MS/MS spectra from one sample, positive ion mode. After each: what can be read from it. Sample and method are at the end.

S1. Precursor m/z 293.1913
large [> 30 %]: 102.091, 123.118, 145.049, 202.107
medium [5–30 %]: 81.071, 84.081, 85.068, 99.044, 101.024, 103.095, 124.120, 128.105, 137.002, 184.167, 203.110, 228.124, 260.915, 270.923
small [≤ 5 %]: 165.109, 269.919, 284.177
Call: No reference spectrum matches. No formula scored well. Small ions: 102.091 C5H12NO+, 84.081 C5H10N+. Retention 157 s.

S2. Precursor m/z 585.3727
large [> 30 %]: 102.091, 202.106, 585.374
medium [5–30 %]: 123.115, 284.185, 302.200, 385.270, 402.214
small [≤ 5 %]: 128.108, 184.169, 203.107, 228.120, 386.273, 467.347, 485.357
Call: C30H53N2O9+; most likely C30H52N2O9 as [M+H]+. No structure assigned. Confidence 0.73. Retention 159 s.
Peaks:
102.091: C5H12NO+
128.108: C7H14NO+
184.169: C11H22NO+
202.106: C9H16NO4+
284.185: C15H26NO4+
302.200: C18H26N2O2+•
385.270: C20H37N2O5+
467.347: C26H47N2O5+ loss of C4H6O4
485.357: C26H49N2O6+ loss of C4H4O3
585.374: precursor

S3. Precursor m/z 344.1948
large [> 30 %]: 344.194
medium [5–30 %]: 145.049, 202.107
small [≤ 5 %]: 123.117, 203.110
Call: Tentative composition C17H27N3NaO3+. This ion alone may not settle the call. Confidence 0.73. Retention 170 s.
Peaks:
123.117: C9H15+
145.049: C7H8NNaO+•
202.107: C10H15N2NaO+•
344.194: precursor

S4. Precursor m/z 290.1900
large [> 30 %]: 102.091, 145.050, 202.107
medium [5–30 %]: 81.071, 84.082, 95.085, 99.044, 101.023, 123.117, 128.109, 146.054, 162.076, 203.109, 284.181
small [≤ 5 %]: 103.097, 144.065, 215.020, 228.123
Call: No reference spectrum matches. No formula scored well. Small ions: 102.091 C5H12NO+, 99.044 C5H7O2+, 95.085 C7H11+. Retention 175 s.

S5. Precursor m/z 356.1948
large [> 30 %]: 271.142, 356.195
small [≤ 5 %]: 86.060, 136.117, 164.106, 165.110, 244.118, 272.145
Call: C18H27N3NaO3+; most likely C18H27N3O3 as [M+Na]+. No structure assigned. This ion alone may not settle the call. Confidence 0.85. Retention 178 s.
Peaks:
164.106: C10H14NO+ loss of C8H13N2NaO2
271.142: C14H20N2NaO2+ loss of C4H7NO
356.195: precursor

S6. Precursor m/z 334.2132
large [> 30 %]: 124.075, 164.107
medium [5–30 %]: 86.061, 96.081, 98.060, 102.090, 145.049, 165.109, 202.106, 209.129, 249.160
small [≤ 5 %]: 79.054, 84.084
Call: C18H28N3O3+; most likely C18H27N3O3 as [M+H]+. No structure assigned. Confidence 0.90. Retention 180 s.
Ranked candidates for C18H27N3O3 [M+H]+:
O=C1CCCN1C=CCC(CCN1CCCC1=O)N1CCCC1=O (in silico) (0.07)
O=C1CCCN1C1CC(N2CCCC2=O)CC(N2CCCC2=O)C1 (in silico) (0.03)
not listed (0.90)
Peaks:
79.054: C6H7+
96.081: C6H10N+
98.060: C5H8NO+
102.090: C5H12NO+
124.075: C7H10NO+
164.107: C10H14NO+ loss of C8H14N2O2
209.129: C11H17N2O2+ loss of C7H11NO
249.160: C14H21N2O2+ loss of C4H7NO

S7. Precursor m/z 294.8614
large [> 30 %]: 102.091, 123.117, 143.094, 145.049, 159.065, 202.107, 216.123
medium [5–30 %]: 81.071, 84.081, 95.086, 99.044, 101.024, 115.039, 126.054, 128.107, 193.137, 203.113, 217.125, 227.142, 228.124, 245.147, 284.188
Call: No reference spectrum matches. No formula scored well. Small ions: 84.081 C5H10N+. Possible markers: 84.081 (lysine or pipecolate immonium). Retention 185 s.

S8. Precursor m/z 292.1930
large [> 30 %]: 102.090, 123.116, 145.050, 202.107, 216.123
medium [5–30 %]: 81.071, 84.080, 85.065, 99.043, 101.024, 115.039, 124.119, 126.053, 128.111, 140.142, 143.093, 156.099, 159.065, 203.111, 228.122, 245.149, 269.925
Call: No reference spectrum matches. No formula scored well. Small ions: 84.080 C5H10N+. Possible markers: 84.080 (lysine or pipecolate immonium). Retention 186 s.

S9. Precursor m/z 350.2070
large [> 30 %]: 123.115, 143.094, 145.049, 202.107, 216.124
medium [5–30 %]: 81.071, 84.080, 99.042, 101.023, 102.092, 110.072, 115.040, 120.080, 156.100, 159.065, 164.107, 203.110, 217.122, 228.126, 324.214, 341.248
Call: C18H28N3O4+; most likely C18H27N3O4 as [M+H]+. No structure assigned. This scan alone may not settle the call. Confidence 0.73. Retention 188 s.
Ranked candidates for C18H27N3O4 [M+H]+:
Leu-Ala-Phe, CC(C)CC(N)C(=O)NC(C)C(=O)NC(Cc1ccccc1)C(=O)O (0.06)
Phe-Ala-Ile, CCC(C)C(NC(=O)C(C)NC(=O)C(N)Cc1ccccc1)C(=O)O (0.06)
Phe-Ile-Ala, CCC(C)C(NC(=O)C(N)Cc1ccccc1)C(=O)NC(C)C(=O)O (0.04)
Ala-Phe-Leu, CC(C)CC(NC(=O)C(Cc1ccccc1)NC(=O)C(C)N)C(=O)O (0.04)
Phe-Leu-Ala, CC(C)CC(NC(=O)C(N)Cc1ccccc1)C(=O)NC(C)C(=O)O (0.04)
not listed (0.76)
Peaks:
84.080: C5H10N+
101.023: C4H5O3+
102.092: C5H12NO+
120.080: C8H10N+
145.049: C6H9O4+
159.065: C7H11O4+ loss of C11H17N3
164.107: C10H14NO+ loss of C8H14N2O3
202.107: C9H16NO4+ loss of C9H12N2
217.122: C14H17O2+ loss of C4H11N3O2

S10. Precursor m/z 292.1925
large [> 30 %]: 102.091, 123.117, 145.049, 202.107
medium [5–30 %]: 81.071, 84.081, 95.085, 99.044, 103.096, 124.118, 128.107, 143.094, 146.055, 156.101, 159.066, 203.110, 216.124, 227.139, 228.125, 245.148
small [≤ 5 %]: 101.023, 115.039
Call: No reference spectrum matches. No formula scored well. Small ions: 128.107 C7H14NO+, 102.091 C5H12NO+, 95.085 C7H11+, 84.081 C5H10N+. Possible markers: 84.081 (lysine or pipecolate immonium). Retention 189 s.

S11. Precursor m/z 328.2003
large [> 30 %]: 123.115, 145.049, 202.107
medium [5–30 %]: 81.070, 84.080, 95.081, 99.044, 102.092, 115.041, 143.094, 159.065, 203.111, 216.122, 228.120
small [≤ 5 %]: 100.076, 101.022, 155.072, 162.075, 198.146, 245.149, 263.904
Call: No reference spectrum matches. No formula scored well. Small ions: 99.044 C5H7O2+, 84.080 C5H10N+. Retention 194 s.

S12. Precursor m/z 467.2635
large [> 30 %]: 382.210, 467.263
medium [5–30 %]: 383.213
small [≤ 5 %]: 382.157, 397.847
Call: C24H36N4NaO4+; most likely C24H36N4O4 as [M+Na]+. No structure assigned. This scan alone may not settle the call. Confidence 0.74. Retention 196 s.
Ranked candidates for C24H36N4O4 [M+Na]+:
CC(C)NC(=O)N1CCC(CC(=O)O)C(CCN2CC3CC(C2)c2cccc(=O)n2C3)C1 (0.10)
CCCNC(=O)N(C)CC1Oc2ncc(C3=CCCC3)cc2C(=O)N(C(C)CO)CC1C (0.04)
not listed (0.86)
Peaks:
382.210: C20H29N3NaO3+ loss of C4H7NO
467.263: precursor

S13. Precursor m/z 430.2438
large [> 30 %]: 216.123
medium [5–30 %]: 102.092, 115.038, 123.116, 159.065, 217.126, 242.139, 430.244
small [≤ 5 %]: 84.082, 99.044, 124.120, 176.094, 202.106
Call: Likely COC(=O)CCC(=O)OCCN1C(C)(C)CC(OC(=O)CCC(=O)OC)CC1(C)C (C21H35NO8, [M+H]+). Class: Carboxylic acids and derivatives. Confidence 0.78. Retention 203 s.
Ranked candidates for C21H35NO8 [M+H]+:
COC(=O)CCC(=O)OCCN1C(C)(C)CC(OC(=O)CCC(=O)OC)CC1(C)C (0.78)
not listed (0.22)
Peaks:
102.092: C5H12NO+
115.038: C5H7O3+ from *C(=O)CCC(=O)OC
123.116: C9H15+
159.065: C7H11O4+ from *CCOC(=O)CCC(=O)OC
216.123: C10H18NO4+
242.139: C12H20NO4+ loss of C9H16O4
430.244: precursor

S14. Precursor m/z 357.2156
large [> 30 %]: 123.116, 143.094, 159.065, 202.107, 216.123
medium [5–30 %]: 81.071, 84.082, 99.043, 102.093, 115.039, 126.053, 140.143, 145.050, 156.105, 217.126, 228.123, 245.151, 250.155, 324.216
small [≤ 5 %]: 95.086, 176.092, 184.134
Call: Probably not a sample metabolite as such: magnesium adduct ion, MgC17H34N2O2Cl+. Confidence 0.51. Retention 206 s.

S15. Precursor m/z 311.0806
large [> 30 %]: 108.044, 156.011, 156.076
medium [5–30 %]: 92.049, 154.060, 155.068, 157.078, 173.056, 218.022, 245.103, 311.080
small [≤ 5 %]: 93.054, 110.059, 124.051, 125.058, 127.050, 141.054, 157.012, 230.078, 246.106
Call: Likely Sulfadimethoxine, COc1cc(NS(=O)(=O)c2ccc(N)cc2)nc(OC)n1 (C12H14N4O4S, [M+H]+). Class: Benzene and substituted derivatives. Confidence 0.79. Retention 229 s.
Ranked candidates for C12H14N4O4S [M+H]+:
Sulfadimethoxine, COc1cc(NS(=O)(=O)c2ccc(N)cc2)nc(OC)n1 (0.79)
sulphamoprine, COc1cc(OC)nc(NS(=O)(=O)c2ccc(N)cc2)n1 (0.09)
Sulfadoxine, COc1ncnc(NS(=O)(=O)c2ccc(N)cc2)c1OC (0.05)
not listed (0.07)
Peaks:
92.049: C6H6N+ from *c1ccc(N)cc1
108.044: C6H6NO+
141.054: C7H9O3+ loss of C5H6N4OS
156.011: C6H6NO2S+ from *S(=O)(=O)c1ccc(N)cc1
156.076: C6H10N3O2+ from *Nc1cc(OC)nc(OC)n1
173.056: C6H9N2O4+ loss of C6H6N2S
218.022: C6H8N3O4S+ from *S(=O)(=O)Nc1cc(OC)nc(OC)n1
245.103: C12H13N4O2+ loss of H2O2S
311.080: precursor

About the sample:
Organism or sample type: Mus musculus
Mass spectrometer: impact
Preparation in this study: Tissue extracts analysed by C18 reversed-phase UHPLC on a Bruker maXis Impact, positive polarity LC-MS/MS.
Material: vagina
Method: C18 RP-UHPLC positive maXis Impact
Repository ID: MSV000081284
